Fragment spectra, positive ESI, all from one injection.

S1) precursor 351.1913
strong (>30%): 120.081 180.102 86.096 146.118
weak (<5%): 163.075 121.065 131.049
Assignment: Likely formula C18H26N2O5 ([M+H]+, ion C18H27N2O5+). Observed at 246 s.
Fragment ions: 180.102 C10H14NO2+; 146.118 C7H16NO2+; 120.081 C8H10N+; 86.096 C5H12N+

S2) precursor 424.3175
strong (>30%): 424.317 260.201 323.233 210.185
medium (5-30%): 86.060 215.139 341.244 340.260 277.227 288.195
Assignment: Tentative formulas, best first: C23H42N3O4+, score 0.66. The first would be C23H41N3O4 as [M+H]+. If C23H42N3O4+: fragments: 341.244 C18H33N2O4+, 340.260 C18H34N3O3+, 323.233 C18H31N2O3+, 277.227 C17H29N2O+, 260.201 C17H26NO+, 215.139 C10H19N2O3+, 210.185 C13H24NO+, 86.060 C4H8NO+. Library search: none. Observed at 252 s.

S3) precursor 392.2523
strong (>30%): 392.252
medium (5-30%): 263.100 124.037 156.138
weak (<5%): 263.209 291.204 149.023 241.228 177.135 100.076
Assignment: Tentative composition C19H35N3NaO4+. Observed at 260 s.
Fragment ions: 392.252 precursor; 291.204 C15H28N2NaO2+; 263.209 C14H28N2NaO+; 263.100 C11H16N2NaO4+; 241.228 C14H29N2O+; 156.138 C9H18NO+; 149.023 C8H5O3+; 124.037 C4H7NNaO2+

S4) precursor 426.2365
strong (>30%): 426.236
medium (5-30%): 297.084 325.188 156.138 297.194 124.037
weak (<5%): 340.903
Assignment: Tentative composition C22H33N3NaO4+. Observed at 264 s.
Fragment ions: 426.236 precursor; 325.188 C18H26N2NaO2+; 297.194 C17H26N2NaO+; 297.084 C14H14N2NaO4+; 156.138 C9H18NO+; 124.037 C4H7NNaO2+

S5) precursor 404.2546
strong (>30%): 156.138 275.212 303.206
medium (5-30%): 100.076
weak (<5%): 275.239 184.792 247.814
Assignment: Tentative composition C22H34N3O4+. Observed at 265 s.
Candidates for C22H33N3O4 [M+H]+, with the chance of each: CCC(C)(C(=O)NC1CCCCC1)N(CC1CCCO1)C(=O)c1ccc(=O)[nH]c1 (0.11); CC(C)(CCN1CCOCC1)NC(=O)Oc1ccc(C2CC2)c(OCC2CC2)n1 (0.03); not listed (0.86)
Fragment ions: 303.206 C18H27N2O2+; 275.212 C17H27N2O+; 156.138 C9H18NO+; 100.076 C5H10NO+

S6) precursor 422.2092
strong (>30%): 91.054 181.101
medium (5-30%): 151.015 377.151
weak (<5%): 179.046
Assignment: Low-mass fragments fit 91.054 C7H7+. Often a marker: 91.054 (benzyl or tropylium); isomers are possible. Tentative formulas, best first: C22H33NO5P+, score 0.38. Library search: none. Observed at 270 s.

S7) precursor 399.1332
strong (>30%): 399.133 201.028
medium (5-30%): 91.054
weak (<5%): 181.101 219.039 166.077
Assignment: Tentative composition C21H25ClNaO4+. Observed at 270 s.
Fragment ions: 399.133 precursor; 219.039 C7H13ClNaO4+; 201.028 C7H11ClNaO3+; 181.101 C14H13+; 91.054 C7H7+

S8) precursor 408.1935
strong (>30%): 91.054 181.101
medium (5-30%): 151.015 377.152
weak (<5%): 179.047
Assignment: Tentative formulas, best first: C20H27FN3O5+, score 0.89; C22H31ClNO4+, score 0.08. The first would be C20H26FN3O5 as [M+H]+. If C20H27FN3O5+: fragment formulas: 377.152 C19H22FN2O5+, 181.101 C14H13+, 151.015 C3H4FN2O4+, 91.054 C7H7+. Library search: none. Observed at 270 s.

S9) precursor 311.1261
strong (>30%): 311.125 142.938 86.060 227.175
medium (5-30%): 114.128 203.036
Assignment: Low-mass fragments fit 114.128 C7H16N+, 86.060 C4H8NO+. No formula scored well. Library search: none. Observed at 271 s.

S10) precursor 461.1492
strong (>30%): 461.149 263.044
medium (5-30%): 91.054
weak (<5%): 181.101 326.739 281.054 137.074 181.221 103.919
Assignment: Low-mass fragments fit 91.054 C7H7+. Often a marker: 91.054 (benzyl or tropylium); isomers are possible. Tentative formulas, best first: C21H25N4O6S+, score 0.52; C29H21N2O4+, score 0.23. The first would be C21H24N4O6S as [M+H]+. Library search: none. Observed at 297 s.

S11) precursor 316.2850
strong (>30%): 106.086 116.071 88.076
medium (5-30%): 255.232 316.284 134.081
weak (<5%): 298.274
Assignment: Likely N,N-bis(2-hydroxyethyl)tetradecanamide, CCCCCCCCCCCCCC(=O)N(CCO)CCO or a close isomer (C18H37NO3, [M+H]+). Likely class: Fatty Acyls. Observed at 300 s.
Candidates for C18H37NO3 [M+H]+, with the chance of each: N,N-bis(2-hydroxyethyl)tetradecanamide, CCCCCCCCCCCCCC(=O)N(CCO)CCO (0.70); not listed (0.30)
Fragment ions: 316.284 precursor; 255.232 C16H31O2+; 134.081 C5H12NO3+; 116.071 C5H10NO2+; 106.086 C4H12NO2+; 88.076 C4H10NO+

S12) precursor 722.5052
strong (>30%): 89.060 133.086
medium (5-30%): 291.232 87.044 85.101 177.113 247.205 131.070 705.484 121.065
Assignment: [M+NH4]+ of C37H68O12; a weak lead is CCCCCCCCCc1ccc(OCCOCCOCCOCCOCCOCCOCCOCCOCCOCCOCCO)cc1 or something close to it. Observed at 323 s.
Candidates for C37H68O12 [M+NH4]+, with the chance of each: CCCCCCCCCc1ccc(OCCOCCOCCOCCOCCOCCOCCOCCOCCOCCOCCO)cc1 (0.37); CCCCCCC(C)(C)c1ccc(OCCOCCOCCOCCOCCOCCOCCOCCOCCOCCOCCO)cc1 (0.11); CCC(C)CCC(CC)c1ccc(OCCOCCOCCOCCOCCOCCOCCOCCOCCOCCOCCO)cc1 (0.06); not listed (0.46)
Fragment ions: 291.232 C19H31O2+; 247.205 C17H27O+; 177.113 C8H17O4+; 133.086 C6H13O3+; 131.070 C6H11O3+; 121.065 C8H9O+; 89.060 C4H9O2+; 87.044 C4H7O2+; 85.101 C6H13+

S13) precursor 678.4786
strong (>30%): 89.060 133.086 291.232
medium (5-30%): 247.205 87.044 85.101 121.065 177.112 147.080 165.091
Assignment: [M+NH4]+ of C35H64O11; a weak lead is CCCCCCCCCc1ccc(OCCOCCOCCOCCOCCOCCOCCOCCOCCOCCO)cc1 or something close to it. Observed at 328 s.
Candidates for C35H64O11 [M+NH4]+, with the chance of each: CCCCCCCCCc1ccc(OCCOCCOCCOCCOCCOCCOCCOCCOCCOCCO)cc1 (0.18); CCCCCCC(C)(C)c1ccc(OCCOCCOCCOCCOCCOCCOCCOCCOCCOCCO)cc1 (0.14); CC(C)CC(C)CC(C)c1ccc(OCCOCCOCCOCCOCCOCCOCCOCCOCCOCCO)cc1 (0.06); not listed (0.62)
Fragment ions: 291.232 C19H31O2+; 247.205 C17H27O+; 177.112 C8H17O4+; 165.091 C10H13O2+; 147.080 C10H11O+; 133.086 C6H13O3+; 121.065 C8H9O+; 89.060 C4H9O2+; 87.044 C4H7O2+; 85.101 C6H13+

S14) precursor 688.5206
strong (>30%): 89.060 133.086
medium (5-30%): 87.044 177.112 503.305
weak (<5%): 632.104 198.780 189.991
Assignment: Likely formula C34H70O12 ([M+NH4]+, ion C34H74NO12+). Observed at 330 s.
Candidates for C34H70O12 [M+NH4]+, with the chance of each: CCCCCCCCCCCCOCCOCCOCCOCCOCCOCCOCCOCCOCCOCCOCCO (0.36); CCCCCCCCCCC(C)OCCOCCOCCOCCOCCOCCOCCOCCOCCOCCOCCO (in silico) (0.04); not listed (0.60)
Fragment ions: 503.305 C22H47O12+; 177.112 C8H17O4+; 133.086 C6H13O3+; 89.060 C4H9O2+; 87.044 C4H7O2+

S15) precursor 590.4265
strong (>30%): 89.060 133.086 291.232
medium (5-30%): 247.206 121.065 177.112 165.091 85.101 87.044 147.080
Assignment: [M+NH4]+ of C31H56O9; a weak lead is CCCCCCCCCc1ccc(OCCOCCOCCOCCOCCOCCOCCOCCO)cc1 or something close to it. Likely class: Phenol ethers. Observed at 331 s.
Candidates for C31H56O9 [M+NH4]+, with the chance of each: CCCCCCCCCc1ccc(OCCOCCOCCOCCOCCOCCOCCOCCO)cc1 (0.30); CCCCCCC(C)(C)c1ccc(OCCOCCOCCOCCOCCOCCOCCOCCO)cc1 (0.20); not listed (0.50)
Fragment ions: 291.232 C19H31O2+; 247.206 C17H27O+; 165.091 C10H13O2+; 147.080 C10H11O+; 121.065 C8H9O+; 87.044 C4H7O2+; 85.101 C6H13+

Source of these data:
Instrument: Q Exactive
Run type: blank
Method: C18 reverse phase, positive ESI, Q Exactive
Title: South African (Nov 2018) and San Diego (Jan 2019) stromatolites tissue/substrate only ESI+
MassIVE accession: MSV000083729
